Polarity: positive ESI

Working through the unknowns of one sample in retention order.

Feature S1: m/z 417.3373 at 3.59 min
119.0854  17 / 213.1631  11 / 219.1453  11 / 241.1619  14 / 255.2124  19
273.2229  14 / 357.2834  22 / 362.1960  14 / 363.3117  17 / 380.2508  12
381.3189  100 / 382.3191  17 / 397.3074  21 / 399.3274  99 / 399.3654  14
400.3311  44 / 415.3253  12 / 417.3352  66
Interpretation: Composition C27H45O3+; not identified further. A better scan would help confirm this.

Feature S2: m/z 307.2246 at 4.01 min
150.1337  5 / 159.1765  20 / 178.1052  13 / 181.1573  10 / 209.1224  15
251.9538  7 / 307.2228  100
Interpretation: Composition C17H32NaO3+; not identified further. This ion alone may not settle the call.

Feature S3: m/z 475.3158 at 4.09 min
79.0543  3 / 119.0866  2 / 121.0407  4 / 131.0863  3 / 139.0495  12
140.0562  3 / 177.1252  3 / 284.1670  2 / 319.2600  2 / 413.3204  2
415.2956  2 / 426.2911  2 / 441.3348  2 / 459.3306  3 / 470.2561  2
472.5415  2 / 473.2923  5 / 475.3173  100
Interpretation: Neutral losses: C2H4O2 to 415.2956. Low-mass fragments fit 139.0495 C6H7N2O2+, 131.0863 C10H11+, 79.0543 C6H7+. No confident formula. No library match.

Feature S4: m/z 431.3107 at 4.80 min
106.0486  34 (C3H8NO3+) / 107.0505  22 / 139.1120  16 (C9H15O+) / 145.0603  48 (C5H9N2O3+) / 163.0706  43 (C5H11N2O4+)
227.2362  11 (C15H31O+) / 251.2428  15 / 280.2643  24 (C18H34NO+ (loss of C4H9NO5)) / 298.2791  32 / 308.2539  11
326.2708  100 (C19H36NO3+ (loss of C3H7NO3)) / 327.2805  10 / 335.1570  10 / 357.2813  9 / 395.2976  22
397.3084  15 / 413.3040  91 / 414.3035  13
Interpretation: Tentative composition C22H43N2O6+. Estimated probability 0.57.

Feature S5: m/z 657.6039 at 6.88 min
83.0853  11 (C6H11+) / 95.0888  3 / 97.0656  3 / 97.1007  5 (C7H13+) / 107.0818  4
111.1179  3 / 121.1006  5 (C9H13+) / 135.1133  5 / 136.1153  3 / 149.1348  9
177.1632  5 (C13H21+) / 203.1163  3 / 247.2418  19 (C18H31+) / 248.2525  4 / 265.2553  17
311.2939  100 (C20H39O2+) / 312.2966  22 / 313.2961  4
Interpretation: Tentative composition C40H81O6+. This ion alone may not settle the call. Estimated probability 0.86.

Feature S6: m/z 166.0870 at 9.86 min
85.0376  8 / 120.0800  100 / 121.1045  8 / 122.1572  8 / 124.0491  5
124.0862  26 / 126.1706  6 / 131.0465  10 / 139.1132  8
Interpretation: Low-mass fragments fit 120.0800 C8H10N+. Possible markers: 120.0800 (phenylalanine immonium). Tentative formulas, best first: C9H12NO2+ 0.56. The first would be C9H11NO2 as [M+H]+. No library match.
